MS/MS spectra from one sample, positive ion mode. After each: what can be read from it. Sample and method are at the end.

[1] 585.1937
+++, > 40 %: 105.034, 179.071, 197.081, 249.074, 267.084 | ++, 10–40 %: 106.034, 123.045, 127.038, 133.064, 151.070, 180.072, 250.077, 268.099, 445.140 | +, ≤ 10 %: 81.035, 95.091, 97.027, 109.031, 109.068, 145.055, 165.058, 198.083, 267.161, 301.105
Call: Main product ions: 267.084 C13H15O6+, 249.074 C13H13O5+, 179.071 C10H11O3+, 105.034 C7H5O+. [M+H]+ of C30H32O12; a weak lead is Benzoylalbiflorin, CC12CC(O)C3CC1(OC1OC(COC(=O)c4ccccc4)C(O)C(O)C1O)C3(COC(=O)c1ccccc1)C(=O)O2 or something close to it. Estimated probability 0.60. RT = 11.7 min.
Candidates for C30H32O12 [M+H]+, with the chance of each: Benzoylalbiflorin, CC12CC(O)C3CC1(OC1OC(COC(=O)c4ccccc4)C(O)C(O)C1O)C3(COC(=O)c1ccccc1)C(=O)O2 (0.10); benzoylpaeoniflorin, CC12CC3(O)OC(O1)C1(COC(=O)c4ccccc4)C3CC21OC1OC(COC(=O)c2ccccc2)C(O)C(O)C1O (0.08); 2'-O-Benzoylpaeoniflorin, CC12CC3(O)OC(O1)C1(COC(=O)c4ccccc4)C3CC21OC1OC(CO)C(O)C(O)C1OC(=O)c1ccccc1 (0.04); CC1C2(O)CC3(C)OC(=O)C1(COC(=O)c1ccccc1)C32OC1OC(COC(=O)c2ccccc2)C(O)C(O)C1O (0.03); something else (0.75)

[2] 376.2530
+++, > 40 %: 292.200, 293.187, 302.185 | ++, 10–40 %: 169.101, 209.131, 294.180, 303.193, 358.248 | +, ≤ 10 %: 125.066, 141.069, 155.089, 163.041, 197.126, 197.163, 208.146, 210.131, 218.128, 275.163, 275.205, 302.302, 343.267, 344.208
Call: Ion formula probably C21H34N3O3+. Estimated probability 0.63. RT = 12.9 min.
Candidates for C21H33N3O3 [M+H]+, with the chance of each: CC(C)(C)C(=O)Nc1cc(NC(=O)C(C)(C)C)cc(NC(=O)C(C)(C)C)c1 (0.43); CC(C)CC(=O)Nc1cc(NC(=O)C(C)(C)C)cc(NC(=O)C(C)(C)C)c1 (0.04); something else (0.53)

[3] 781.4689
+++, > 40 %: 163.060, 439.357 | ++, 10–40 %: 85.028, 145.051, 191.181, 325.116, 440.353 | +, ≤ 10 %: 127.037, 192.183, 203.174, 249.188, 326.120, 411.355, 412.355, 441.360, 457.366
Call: Fragments: 439.357 C30H47O2+, 325.116 C12H21O10+, 191.181 C14H23+, 163.060 C6H11O5+, 145.051 C6H9O4+, 85.028 C4H5O2+. [M+H]+ of C42H68O13; a weak lead is Acutoside a, CC1(C)CCC2(C(=O)O)CCC3(C)C(=CCC4C5(C)CCC(OC6OC(CO)C(O)C(O)C6OC6OC(CO)C(O)C(O)C6O)C(C)(C)C5CCC43C)C2C1 or something close to it. Estimated probability 0.50. RT = 10.5 min

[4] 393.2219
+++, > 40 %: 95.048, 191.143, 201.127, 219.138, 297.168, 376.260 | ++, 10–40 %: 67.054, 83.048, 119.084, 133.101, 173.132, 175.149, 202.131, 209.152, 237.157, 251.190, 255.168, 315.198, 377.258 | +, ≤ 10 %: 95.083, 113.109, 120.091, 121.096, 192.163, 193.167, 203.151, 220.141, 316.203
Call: Ion formula probably C22H33O6+. This ion alone may not settle the call. Estimated probability 0.79. RT = 13.3 min

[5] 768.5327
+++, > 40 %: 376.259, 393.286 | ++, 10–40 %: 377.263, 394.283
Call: Ion formula probably C42H70N7O6+. This ion alone may not settle the call. Estimated probability 0.58. RT = 12.9 min

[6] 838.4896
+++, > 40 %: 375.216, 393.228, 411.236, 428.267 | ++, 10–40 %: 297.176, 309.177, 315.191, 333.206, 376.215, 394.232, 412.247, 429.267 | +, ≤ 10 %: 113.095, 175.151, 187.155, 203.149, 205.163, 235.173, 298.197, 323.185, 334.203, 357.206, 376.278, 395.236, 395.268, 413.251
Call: Ion formula probably C44H72NO14+. This ion alone may not settle the call. Estimated probability 0.77. RT = 13.3 min

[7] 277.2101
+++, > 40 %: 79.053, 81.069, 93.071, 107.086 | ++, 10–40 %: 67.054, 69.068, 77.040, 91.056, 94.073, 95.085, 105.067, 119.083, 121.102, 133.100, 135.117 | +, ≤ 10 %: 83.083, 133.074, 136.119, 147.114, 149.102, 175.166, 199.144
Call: Ion formula probably C16H30NaO2+. A better scan would help confirm this. Estimated probability 0.63. RT = 14.9 min

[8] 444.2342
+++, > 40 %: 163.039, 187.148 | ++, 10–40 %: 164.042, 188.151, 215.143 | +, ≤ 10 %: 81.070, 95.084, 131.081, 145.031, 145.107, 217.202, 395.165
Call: Fragments: 187.148 C14H19+, 163.039 C9H7O3+. Likely formula C25H30O6 ([M+NH4]+, ion C25H34NO6+). Estimated probability 0.71. RT = 16.5 min.
Candidates for C25H30O6 [M+NH4]+, with the chance of each: C=C(C(=O)OC)C1CCC2(C)CCC=C(COC(=O)C=Cc3ccc(O)c(O)c3)C2C1 (in silico) (0.12); something else (0.88)

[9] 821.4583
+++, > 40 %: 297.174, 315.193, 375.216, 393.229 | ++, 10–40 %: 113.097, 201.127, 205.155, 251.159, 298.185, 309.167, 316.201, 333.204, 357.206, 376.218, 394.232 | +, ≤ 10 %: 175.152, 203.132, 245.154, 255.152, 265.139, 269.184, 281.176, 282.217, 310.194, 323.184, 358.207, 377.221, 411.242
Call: Assigned ions: 393.229 C22H33O6+, 375.216 C22H31O5+, 315.193 C20H27O3+, 113.097 C7H13O+. Ion formula probably C44H69O14+. Estimated probability 0.84. RT = 13.2 min.
Candidates for C22H34O7 [2M+H]+, with the chance of each: Forskolin, C=CC1(C)CC(=O)C2(O)C(C)(O1)C(OC(C)=O)C(O)C1C(C)(C)CCC(O)C12C (0.30); Isoforskolin, C=CC1(C)CC(=O)C2(O)C(C)(O1)C(O)C(OC(C)=O)C1C(C)(C)CCC(O)C12C (0.11); C=CC1(C)CC(=O)C2(O1)C(C)(O)C(OC(C)=O)C(O)C1C(C)(C)CCC(O)C12C (0.03); something else (0.56)

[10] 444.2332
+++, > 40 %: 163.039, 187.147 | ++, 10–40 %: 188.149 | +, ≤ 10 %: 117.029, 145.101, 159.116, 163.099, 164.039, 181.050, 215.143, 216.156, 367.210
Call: Peaks explained: 215.143 C15H19O+, 187.147 C14H19+, 163.039 C9H7O3+, 145.101 C11H13+. Likely formula C25H30O6 ([M+NH4]+, ion C25H34NO6+). Estimated probability 0.71. RT = 16.5 min.
Candidates for C25H30O6 [M+NH4]+, with the chance of each: C=C(C(=O)OC)C1CCC2(C)CCC=C(COC(=O)C=Cc3ccc(O)c(O)c3)C2C1 (in silico) (0.12); something else (0.88)

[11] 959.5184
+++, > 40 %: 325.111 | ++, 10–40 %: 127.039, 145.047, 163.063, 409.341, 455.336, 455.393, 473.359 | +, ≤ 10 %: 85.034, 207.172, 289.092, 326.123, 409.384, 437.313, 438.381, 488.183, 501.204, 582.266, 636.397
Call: Fragment formulas: 473.359 C30H49O4+, 455.393 C31H51O2+, 455.336 C26H47O6+, 409.384 C30H49+, 325.111 C12H21O10+, 127.039 C6H7O3+. Ion formula probably C48H79O19+. Estimated probability 0.79. RT = 11.1 min.
Candidates for C48H78O19 [M+H]+, with the chance of each: CC1(C)CCC2(C(=O)O)CCC3(C)C(=CCC4C5(C)CCC(OC6OC(CO)C(O)C(OC7OC(CO)C(O)C(O)C7O)C6OC6OC(CO)C(O)C(O)C6O)C(C)(CO)C5CCC43C)C2C1 (0.25); CC1(C)CCC2(C(=O)O)CCC3(C)C(=CCC4C5(C)CCC(OC6OC(CO)C(O)C(OC7OC(CO)C(O)C(O)C7O)C6OC6OC(CO)C(O)C(O)C6O)C(C)(C)C5CCC43C)C2C1O (0.04); something else (0.71)

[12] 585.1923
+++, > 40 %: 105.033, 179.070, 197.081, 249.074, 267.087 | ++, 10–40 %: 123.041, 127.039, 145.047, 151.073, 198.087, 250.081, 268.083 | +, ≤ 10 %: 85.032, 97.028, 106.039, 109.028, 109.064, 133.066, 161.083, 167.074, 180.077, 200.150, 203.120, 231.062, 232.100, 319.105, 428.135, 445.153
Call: Fragments: 267.087 C13H15O6+, 249.074 C13H13O5+, 179.070 C10H11O3+, 105.033 C7H5O+. [M+H]+ of C30H32O12; a weak lead is Benzoylalbiflorin, CC12CC(O)C3CC1(OC1OC(COC(=O)c4ccccc4)C(O)C(O)C1O)C3(COC(=O)c1ccccc1)C(=O)O2 or something close to it. Estimated probability 0.60. RT = 11.6 min.
Candidates for C30H32O12 [M+H]+, with the chance of each: Benzoylalbiflorin, CC12CC(O)C3CC1(OC1OC(COC(=O)c4ccccc4)C(O)C(O)C1O)C3(COC(=O)c1ccccc1)C(=O)O2 (0.10); benzoylpaeoniflorin, CC12CC3(O)OC(O1)C1(COC(=O)c4ccccc4)C3CC21OC1OC(COC(=O)c2ccccc2)C(O)C(O)C1O (0.08); 2'-O-Benzoylpaeoniflorin, CC12CC3(O)OC(O1)C1(COC(=O)c4ccccc4)C3CC21OC1OC(CO)C(O)C(O)C1OC(=O)c1ccccc1 (0.04); CC1C2(O)CC3(C)OC(=O)C1(COC(=O)c1ccccc1)C32OC1OC(COC(=O)c2ccccc2)C(O)C(O)C1O (0.03); something else (0.75)

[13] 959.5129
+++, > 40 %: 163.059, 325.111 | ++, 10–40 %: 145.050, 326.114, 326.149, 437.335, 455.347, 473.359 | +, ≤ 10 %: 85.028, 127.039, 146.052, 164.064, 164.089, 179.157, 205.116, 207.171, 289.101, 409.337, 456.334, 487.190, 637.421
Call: Ion formula probably C48H79O19+. A better scan would help confirm this. Estimated probability 0.78. RT = 11.1 min.
Candidates for C48H78O19 [M+H]+, with the chance of each: CC1(C)CCC2(C(=O)O)CCC3(C)C(=CCC4C5(C)CCC(OC6OC(CO)C(O)C(OC7OC(CO)C(O)C(O)C7O)C6OC6OC(CO)C(O)C(O)C6O)C(C)(CO)C5CCC43C)C2C1 (0.18); CC1(C)CCC2(C(=O)O)CCC3(C)C(=CCC4C5(C)CCC(OC6OC(CO)C(O)C(OC7OC(CO)C(O)C(O)C7O)C6OC6OC(CO)C(O)C(O)C6O)C(C)(C)C5CCC43C)C2C1O (0.03); something else (0.79)

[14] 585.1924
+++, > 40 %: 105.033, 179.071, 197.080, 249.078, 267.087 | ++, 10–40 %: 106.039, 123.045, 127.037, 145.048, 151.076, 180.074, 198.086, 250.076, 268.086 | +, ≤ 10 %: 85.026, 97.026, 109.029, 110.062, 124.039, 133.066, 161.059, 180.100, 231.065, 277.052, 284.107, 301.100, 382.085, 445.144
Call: Fragments: 267.087 C13H15O6+, 249.078 C13H13O5+, 197.080 C10H13O4+, 179.071 C10H11O3+, 151.076 C9H11O2+, 105.033 C7H5O+. [M+H]+ of C30H32O12; a weak lead is Benzoylalbiflorin, CC12CC(O)C3CC1(OC1OC(COC(=O)c4ccccc4)C(O)C(O)C1O)C3(COC(=O)c1ccccc1)C(=O)O2 or something close to it. Estimated probability 0.60. RT = 11.6 min.
Candidates for C30H32O12 [M+H]+, with the chance of each: Benzoylalbiflorin, CC12CC(O)C3CC1(OC1OC(COC(=O)c4ccccc4)C(O)C(O)C1O)C3(COC(=O)c1ccccc1)C(=O)O2 (0.10); benzoylpaeoniflorin, CC12CC3(O)OC(O1)C1(COC(=O)c4ccccc4)C3CC21OC1OC(COC(=O)c2ccccc2)C(O)C(O)C1O (0.08); 2'-O-Benzoylpaeoniflorin, CC12CC3(O)OC(O1)C1(COC(=O)c4ccccc4)C3CC21OC1OC(CO)C(O)C(O)C1OC(=O)c1ccccc1 (0.04); CC1C2(O)CC3(C)OC(=O)C1(COC(=O)c1ccccc1)C32OC1OC(COC(=O)c2ccccc2)C(O)C(O)C1O (0.03); something else (0.75)

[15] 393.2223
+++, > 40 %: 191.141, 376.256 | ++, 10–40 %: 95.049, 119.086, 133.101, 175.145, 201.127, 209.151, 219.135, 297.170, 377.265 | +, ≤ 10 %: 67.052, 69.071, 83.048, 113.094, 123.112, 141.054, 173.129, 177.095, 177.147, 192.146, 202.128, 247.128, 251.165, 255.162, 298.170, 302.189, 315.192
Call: Ion formula probably C22H33O6+. This ion alone may not settle the call. Some main peaks are unassigned, so the spectrum may be mixed. RT = 13.2 min

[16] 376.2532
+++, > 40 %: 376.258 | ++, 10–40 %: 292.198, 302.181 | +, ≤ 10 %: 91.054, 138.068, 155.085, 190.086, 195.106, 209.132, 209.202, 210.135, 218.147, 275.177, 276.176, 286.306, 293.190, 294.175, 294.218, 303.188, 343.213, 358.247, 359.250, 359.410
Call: Main product ions: 276.176 C20H22N+, 275.177 C16H23N2O2+. Ion formula probably C21H34N3O3+. RT = 12.8 min

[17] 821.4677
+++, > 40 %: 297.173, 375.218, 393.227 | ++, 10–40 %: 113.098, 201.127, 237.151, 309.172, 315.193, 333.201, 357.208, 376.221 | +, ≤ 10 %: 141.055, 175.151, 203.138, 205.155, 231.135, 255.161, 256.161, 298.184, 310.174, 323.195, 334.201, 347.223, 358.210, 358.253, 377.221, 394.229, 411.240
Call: Assigned ions: 393.227 C22H33O6+, 375.218 C22H31O5+, 315.193 C20H27O3+, 309.172 C17H25O5+, 237.151 C14H21O3+, 201.127 C14H17O+. Ion formula probably C44H69O14+. Estimated probability 0.84. RT = 13.3 min

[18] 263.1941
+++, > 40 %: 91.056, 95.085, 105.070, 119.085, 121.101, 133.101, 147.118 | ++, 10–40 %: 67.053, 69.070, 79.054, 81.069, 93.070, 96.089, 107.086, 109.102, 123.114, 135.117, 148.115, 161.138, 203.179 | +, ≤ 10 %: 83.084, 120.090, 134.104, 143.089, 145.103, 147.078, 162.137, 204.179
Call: Ion formula probably C12H27N2O4+. This spectrum alone may not be enough to confirm it. Estimated probability 0.54. RT = 14.2 min.
Candidates for C6H13NO2 [2M+H]+, with the chance of each: Leucine, CC(C)CC(N)C(=O)O (0.25); Isoleucine, CCC(C)C(N)C(=O)O (0.06); something else (0.69)

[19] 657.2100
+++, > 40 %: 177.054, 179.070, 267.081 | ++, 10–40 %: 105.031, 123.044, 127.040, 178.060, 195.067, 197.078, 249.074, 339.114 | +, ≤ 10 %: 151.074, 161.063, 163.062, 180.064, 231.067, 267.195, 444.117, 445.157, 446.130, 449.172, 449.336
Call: Assigned ions: 267.081 C20H11O+, 179.070 C10H11O3+, 177.054 C10H9O3+. Likely formula C29H36O17 ([M+H]+, ion C29H37O17+). Class: Prenol lipids. Estimated probability 0.73. RT = 10.5 min

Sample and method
Organism: Eremophila ciliata
Mass spectrometer: micrOTOF-Q II
Preparation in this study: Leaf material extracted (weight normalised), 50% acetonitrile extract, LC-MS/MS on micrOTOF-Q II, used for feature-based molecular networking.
Setting: southwestern temperate
Material: leaf extract
Phylogenetic clade: h
Title: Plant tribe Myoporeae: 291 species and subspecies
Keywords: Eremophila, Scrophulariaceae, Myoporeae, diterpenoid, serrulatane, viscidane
